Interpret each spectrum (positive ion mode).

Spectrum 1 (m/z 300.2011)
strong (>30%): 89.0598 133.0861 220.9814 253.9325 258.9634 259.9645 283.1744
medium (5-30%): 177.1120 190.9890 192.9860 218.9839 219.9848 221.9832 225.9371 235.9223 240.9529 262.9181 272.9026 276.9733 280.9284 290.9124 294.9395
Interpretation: Ion formula probably C12H30NO7+. Much of the strong signal is not assigned to this ion. tR 13 s.

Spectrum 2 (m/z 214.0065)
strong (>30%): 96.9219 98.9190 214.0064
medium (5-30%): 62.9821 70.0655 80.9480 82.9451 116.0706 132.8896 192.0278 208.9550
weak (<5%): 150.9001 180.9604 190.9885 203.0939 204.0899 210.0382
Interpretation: Reads as inorganic or metal-containing ion. tR 16 s.

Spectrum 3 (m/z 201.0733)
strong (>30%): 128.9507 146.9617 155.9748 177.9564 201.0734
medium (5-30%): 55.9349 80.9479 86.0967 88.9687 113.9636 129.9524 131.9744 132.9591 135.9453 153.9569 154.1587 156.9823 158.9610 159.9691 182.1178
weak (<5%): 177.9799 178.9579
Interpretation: Reads as inorganic or metal-containing ion. tR 12 s.

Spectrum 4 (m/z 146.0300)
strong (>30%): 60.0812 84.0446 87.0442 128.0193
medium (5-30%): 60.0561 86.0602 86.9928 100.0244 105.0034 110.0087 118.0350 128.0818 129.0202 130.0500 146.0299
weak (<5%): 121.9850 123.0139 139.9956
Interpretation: Probably not a sample metabolite as such: magnesium adduct ion, MgC3H8NO4+. tR 15 s.

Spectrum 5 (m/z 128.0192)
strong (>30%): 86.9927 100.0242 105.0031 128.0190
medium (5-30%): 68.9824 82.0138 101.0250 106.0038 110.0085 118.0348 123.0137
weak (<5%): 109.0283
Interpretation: Probably not a sample metabolite as such: magnesium adduct ion, MgC3H6NO3+. tR 13 s.

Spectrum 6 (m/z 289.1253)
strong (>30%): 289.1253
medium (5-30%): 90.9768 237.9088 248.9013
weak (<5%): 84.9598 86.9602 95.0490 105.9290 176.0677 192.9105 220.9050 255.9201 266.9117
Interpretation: The ion is C11H22NaO7+. Another ion of the same compound would help confirm this. tR 11 s.

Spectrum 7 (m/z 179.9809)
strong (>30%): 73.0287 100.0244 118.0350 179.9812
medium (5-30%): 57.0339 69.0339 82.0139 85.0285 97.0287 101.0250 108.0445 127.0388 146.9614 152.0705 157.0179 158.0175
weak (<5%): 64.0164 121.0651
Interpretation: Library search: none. No confident formula. Mass differences fit SO3 to 100.0244. tR 20 s.

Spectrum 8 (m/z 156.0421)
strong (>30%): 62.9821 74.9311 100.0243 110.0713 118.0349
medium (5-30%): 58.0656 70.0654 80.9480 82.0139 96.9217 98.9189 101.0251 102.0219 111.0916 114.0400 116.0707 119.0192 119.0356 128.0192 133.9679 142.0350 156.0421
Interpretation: Ion formula probably C3H11NO4P+. The call may need more than this one scan. Much of the strong signal is not assigned to this ion. tR 17 s.

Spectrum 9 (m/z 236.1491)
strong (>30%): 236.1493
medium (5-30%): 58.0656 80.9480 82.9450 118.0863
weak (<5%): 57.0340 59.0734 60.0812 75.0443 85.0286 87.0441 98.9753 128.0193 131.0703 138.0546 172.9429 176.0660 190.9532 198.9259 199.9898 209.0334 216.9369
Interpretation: Ion C10H22NO5+, likely [M+H]+ of C10H21NO5; structure open. A better scan would help confirm this. tR 18 s.
Assigned peaks: 57.0340: C3H5O+ | 58.0656: C3H8N+ | 60.0812: C3H10N+ | 75.0443: C3H7O2+ | 85.0286: C4H5O2+ | 87.0441: C4H7O2+ | 118.0863: C5H12NO2+ | 131.0703: C6H11O3+ | 138.0546: C7H8NO2+ (loss of C3H14O3) | 236.1493: C10H22NO5+ (precursor)

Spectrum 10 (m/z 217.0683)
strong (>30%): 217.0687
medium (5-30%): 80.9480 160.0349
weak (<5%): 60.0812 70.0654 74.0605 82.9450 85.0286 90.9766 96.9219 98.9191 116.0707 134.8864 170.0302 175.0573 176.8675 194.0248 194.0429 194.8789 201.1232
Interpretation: Reads as inorganic or metal-containing ion. A better scan would help confirm this. tR 17 s.

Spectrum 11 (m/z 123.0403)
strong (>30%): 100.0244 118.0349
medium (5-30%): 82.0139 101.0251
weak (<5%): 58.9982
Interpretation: Probably not a sample metabolite as such: magnesium adduct ion, MgC4H7N2O+. tR 13 s.

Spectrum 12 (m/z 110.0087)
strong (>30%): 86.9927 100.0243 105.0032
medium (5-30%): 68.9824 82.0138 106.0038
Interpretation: Probably not a sample metabolite as such: magnesium adduct ion, MgC3H4NO2+. tR 13 s.

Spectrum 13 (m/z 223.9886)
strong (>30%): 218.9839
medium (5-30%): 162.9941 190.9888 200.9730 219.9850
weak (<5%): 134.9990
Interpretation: Reads as metal adduct ion. tR 14 s.

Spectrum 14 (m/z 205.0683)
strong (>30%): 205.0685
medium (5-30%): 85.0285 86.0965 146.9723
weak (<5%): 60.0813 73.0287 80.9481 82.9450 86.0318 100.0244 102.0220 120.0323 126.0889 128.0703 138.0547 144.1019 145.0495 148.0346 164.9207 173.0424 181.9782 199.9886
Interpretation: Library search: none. No confident formula. tR 18 s.

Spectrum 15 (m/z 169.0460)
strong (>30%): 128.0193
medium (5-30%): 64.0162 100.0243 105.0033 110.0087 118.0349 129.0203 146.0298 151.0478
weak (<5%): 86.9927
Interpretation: Probably not a sample metabolite as such: magnesium adduct ion, MgC5H9N2O3+. tR 16 s.

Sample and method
Source given for the study: environmental samples
Instrument: Q Exactive
Preparation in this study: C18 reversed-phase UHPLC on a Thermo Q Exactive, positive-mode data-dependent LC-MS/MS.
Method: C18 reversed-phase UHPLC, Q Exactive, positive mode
Project: EMP 500 Metabolomics
Repository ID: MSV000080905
